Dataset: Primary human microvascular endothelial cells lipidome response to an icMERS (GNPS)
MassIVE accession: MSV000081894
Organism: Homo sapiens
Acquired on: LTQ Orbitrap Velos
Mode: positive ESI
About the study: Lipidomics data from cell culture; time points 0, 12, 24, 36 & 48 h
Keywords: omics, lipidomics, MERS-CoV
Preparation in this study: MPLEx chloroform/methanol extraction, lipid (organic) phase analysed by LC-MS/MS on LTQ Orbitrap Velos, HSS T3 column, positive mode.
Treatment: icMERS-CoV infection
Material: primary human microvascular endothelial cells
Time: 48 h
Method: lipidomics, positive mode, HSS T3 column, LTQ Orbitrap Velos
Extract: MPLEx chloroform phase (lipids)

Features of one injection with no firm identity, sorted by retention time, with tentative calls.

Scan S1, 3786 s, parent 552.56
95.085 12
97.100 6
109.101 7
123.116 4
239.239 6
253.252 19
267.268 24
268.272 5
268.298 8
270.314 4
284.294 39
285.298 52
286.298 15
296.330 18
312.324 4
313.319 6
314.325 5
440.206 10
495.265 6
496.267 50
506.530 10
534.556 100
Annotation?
Small ions: 109.101 C8H13+, 97.100 C7H13+, 95.085 C7H11+.

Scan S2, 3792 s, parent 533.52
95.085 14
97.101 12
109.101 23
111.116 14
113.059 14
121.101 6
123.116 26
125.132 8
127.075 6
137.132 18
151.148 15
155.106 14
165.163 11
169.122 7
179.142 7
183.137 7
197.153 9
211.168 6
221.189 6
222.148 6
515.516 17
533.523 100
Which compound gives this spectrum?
Small ions: 165.163 C12H21+, 155.106 C9H15O2+, 151.148 C11H19+, 137.132 C10H17+, 125.132 C9H17+, 123.116 C9H15+, 121.101 C9H13+, 111.116 C8H15+, 109.101 C8H13+, 97.101 C7H13+, 95.085 C7H11+.

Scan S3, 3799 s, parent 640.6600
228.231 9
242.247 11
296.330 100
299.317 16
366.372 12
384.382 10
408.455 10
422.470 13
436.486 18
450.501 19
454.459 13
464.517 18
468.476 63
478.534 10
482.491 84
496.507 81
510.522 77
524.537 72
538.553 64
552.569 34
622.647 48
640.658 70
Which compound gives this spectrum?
No confident match or formula.

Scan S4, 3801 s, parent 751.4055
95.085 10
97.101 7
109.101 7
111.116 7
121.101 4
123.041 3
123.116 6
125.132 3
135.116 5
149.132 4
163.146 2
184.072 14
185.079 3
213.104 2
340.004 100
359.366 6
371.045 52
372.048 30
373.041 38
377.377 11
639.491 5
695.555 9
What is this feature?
Small ions: 123.116 C9H15+, 111.116 C8H15+, 109.101 C8H13+, 97.101 C7H13+, 95.085 C7H11+.

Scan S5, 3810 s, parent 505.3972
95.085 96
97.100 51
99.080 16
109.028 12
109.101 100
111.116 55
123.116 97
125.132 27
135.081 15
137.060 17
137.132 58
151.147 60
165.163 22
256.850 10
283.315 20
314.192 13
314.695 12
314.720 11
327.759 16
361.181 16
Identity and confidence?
Small ions: 165.163 C12H21+, 151.147 C11H19+, 137.132 C10H17+, 125.132 C9H17+, 123.116 C9H15+, 111.116 C8H15+, 109.101 C8H13+, 97.100 C7H13+, 95.085 C7H11+.

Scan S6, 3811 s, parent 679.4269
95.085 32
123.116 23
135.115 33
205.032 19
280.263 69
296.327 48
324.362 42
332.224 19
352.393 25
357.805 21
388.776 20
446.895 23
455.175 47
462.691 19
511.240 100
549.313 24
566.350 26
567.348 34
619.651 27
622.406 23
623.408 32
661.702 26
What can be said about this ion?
Small ions: 135.115 C10H15+, 123.116 C9H15+, 95.085 C7H11+.

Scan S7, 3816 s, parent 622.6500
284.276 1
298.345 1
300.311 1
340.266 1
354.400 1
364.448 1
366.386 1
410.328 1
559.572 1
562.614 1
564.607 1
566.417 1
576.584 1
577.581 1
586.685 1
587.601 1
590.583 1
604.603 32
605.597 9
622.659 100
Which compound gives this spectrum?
Reads as inorganic or metal-containing ion.

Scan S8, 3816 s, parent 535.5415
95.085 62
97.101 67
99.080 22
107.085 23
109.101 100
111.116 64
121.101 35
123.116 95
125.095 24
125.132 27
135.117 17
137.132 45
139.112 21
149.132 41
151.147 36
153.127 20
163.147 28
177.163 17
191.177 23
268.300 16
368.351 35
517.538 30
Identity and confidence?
Small ions: 163.147 C12H19+, 153.127 C10H17O+, 151.147 C11H19+, 149.132 C11H17+, 139.112 C9H15O+, 137.132 C10H17+, 135.117 C10H15+, 125.132 C9H17+, 123.116 C9H15+, 121.101 C9H13+, 111.116 C8H15+, 109.101 C8H13+, 107.085 C8H11+, 97.101 C7H13+, 95.085 C7H11+.

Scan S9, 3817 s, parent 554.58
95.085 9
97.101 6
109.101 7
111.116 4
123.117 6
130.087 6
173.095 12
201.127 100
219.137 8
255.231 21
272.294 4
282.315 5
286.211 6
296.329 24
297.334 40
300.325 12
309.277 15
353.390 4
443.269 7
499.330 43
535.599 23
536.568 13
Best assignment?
Small ions: 130.087 C6H12NO2+, 123.117 C9H15+, 109.101 C8H13+, 97.101 C7H13+, 95.085 C7H11+.

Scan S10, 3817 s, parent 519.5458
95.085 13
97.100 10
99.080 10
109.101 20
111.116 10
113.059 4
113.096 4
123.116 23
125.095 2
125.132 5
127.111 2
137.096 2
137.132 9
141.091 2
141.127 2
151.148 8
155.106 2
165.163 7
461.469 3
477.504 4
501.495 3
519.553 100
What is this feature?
Small ions: 165.163 C12H21+, 151.148 C11H19+, 141.091 C8H13O2+, 137.132 C10H17+, 125.132 C9H17+, 123.116 C9H15+, 111.116 C8H15+, 109.101 C8H13+, 97.100 C7H13+, 95.085 C7H11+.

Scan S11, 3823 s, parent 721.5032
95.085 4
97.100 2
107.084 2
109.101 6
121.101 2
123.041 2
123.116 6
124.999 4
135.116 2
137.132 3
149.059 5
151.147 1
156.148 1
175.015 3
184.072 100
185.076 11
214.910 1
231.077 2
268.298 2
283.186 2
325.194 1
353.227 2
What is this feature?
Small ions: 123.116 C9H15+, 109.101 C8H13+.

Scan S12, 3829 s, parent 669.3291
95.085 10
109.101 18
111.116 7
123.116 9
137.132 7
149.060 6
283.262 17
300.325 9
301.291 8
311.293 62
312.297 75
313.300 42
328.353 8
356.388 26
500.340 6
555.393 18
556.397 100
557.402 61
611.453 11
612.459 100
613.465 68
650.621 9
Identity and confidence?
Small ions: 137.132 C10H17+, 123.116 C9H15+, 111.116 C8H15+, 109.101 C8H13+, 95.085 C7H11+.

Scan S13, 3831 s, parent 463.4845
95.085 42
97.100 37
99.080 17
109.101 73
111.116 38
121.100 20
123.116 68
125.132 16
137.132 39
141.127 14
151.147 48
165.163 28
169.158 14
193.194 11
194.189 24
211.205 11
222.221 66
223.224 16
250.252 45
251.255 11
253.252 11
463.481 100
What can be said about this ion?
Small ions: 165.163 C12H21+, 151.147 C11H19+, 137.132 C10H17+, 125.132 C9H17+, 123.116 C9H15+, 121.100 C9H13+, 111.116 C8H15+, 109.101 C8H13+, 97.100 C7H13+, 95.085 C7H11+.

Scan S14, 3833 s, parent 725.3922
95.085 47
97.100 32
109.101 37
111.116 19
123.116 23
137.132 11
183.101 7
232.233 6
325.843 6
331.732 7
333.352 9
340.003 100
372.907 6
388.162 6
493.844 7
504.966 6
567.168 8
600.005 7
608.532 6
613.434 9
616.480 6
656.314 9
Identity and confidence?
Small ions: 137.132 C10H17+, 123.116 C9H15+, 111.116 C8H15+, 109.101 C8H13+, 97.100 C7H13+, 95.085 C7H11+.

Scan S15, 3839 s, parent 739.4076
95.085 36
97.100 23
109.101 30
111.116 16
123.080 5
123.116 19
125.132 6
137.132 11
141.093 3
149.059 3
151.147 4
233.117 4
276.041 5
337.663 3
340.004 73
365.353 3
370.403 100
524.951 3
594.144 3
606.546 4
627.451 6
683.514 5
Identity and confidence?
Small ions: 137.132 C10H17+, 125.132 C9H17+, 123.116 C9H15+, 111.116 C8H15+, 109.101 C8H13+, 97.100 C7H13+, 95.085 C7H11+.

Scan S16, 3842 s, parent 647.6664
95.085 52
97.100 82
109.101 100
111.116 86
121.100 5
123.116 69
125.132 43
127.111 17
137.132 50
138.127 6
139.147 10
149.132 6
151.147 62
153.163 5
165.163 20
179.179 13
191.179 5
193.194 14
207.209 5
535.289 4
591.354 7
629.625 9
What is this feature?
Small ions: 165.163 C12H21+, 151.147 C11H19+, 149.132 C11H17+, 139.147 C10H19+, 138.127 C9H16N+, 137.132 C10H17+, 125.132 C9H17+, 123.116 C9H15+, 111.116 C8H15+, 109.101 C8H13+, 97.100 C7H13+, 95.085 C7H11+.

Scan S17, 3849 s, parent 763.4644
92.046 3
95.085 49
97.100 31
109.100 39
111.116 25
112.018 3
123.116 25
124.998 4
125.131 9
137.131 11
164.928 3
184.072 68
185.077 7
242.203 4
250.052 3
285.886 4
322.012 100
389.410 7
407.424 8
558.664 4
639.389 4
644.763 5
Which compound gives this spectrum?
Small ions: 137.131 C10H17+, 125.131 C9H17+, 123.116 C9H15+, 111.116 C8H15+, 109.100 C8H13+, 97.100 C7H13+, 95.085 C7H11+.

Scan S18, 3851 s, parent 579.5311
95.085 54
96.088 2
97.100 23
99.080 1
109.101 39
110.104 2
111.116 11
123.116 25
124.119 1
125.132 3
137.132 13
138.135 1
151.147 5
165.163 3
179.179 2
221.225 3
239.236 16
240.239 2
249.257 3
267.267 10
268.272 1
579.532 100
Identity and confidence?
Small ions: 165.163 C12H21+, 151.147 C11H19+, 137.132 C10H17+, 125.132 C9H17+, 123.116 C9H15+, 111.116 C8H15+, 109.101 C8H13+, 97.100 C7H13+, 95.085 C7H11+.

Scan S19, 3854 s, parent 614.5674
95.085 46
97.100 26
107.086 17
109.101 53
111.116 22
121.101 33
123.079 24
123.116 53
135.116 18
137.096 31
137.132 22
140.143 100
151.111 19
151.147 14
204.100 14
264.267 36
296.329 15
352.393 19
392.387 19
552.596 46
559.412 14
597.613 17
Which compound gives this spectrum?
Small ions: 151.147 C11H19+, 151.111 C10H15O+, 140.143 C9H18N+, 137.132 C10H17+, 137.096 C9H13O+, 135.116 C10H15+, 123.116 C9H15+, 121.101 C9H13+, 111.116 C8H15+, 109.101 C8H13+, 107.086 C8H11+, 97.100 C7H13+, 95.085 C7H11+.

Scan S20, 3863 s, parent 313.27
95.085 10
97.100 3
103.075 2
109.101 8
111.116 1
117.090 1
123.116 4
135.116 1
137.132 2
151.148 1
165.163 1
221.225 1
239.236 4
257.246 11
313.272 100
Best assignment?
Small ions: 111.116 C8H15+, 109.101 C8H13+, 97.100 C7H13+, 95.085 C7H11+.

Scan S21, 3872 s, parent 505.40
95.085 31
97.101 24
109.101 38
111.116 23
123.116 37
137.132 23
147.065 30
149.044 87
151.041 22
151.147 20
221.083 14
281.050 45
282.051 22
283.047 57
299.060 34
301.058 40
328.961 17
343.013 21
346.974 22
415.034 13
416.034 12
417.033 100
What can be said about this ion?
Small ions: 151.147 C11H19+, 137.132 C10H17+, 123.116 C9H15+, 111.116 C8H15+, 109.101 C8H13+, 97.101 C7H13+, 95.085 C7H11+.

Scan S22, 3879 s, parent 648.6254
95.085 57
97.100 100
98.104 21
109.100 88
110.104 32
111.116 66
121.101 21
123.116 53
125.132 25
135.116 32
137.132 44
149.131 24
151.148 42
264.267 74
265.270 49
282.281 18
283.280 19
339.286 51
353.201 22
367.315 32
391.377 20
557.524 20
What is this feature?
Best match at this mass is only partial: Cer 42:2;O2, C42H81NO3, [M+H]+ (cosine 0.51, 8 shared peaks). Small ions: 151.148 C11H19+, 137.132 C10H17+, 135.116 C10H15+, 125.132 C9H17+, 123.116 C9H15+, 121.101 C9H13+, 111.116 C8H15+, 109.100 C8H13+, 97.100 C7H13+, 95.085 C7H11+.
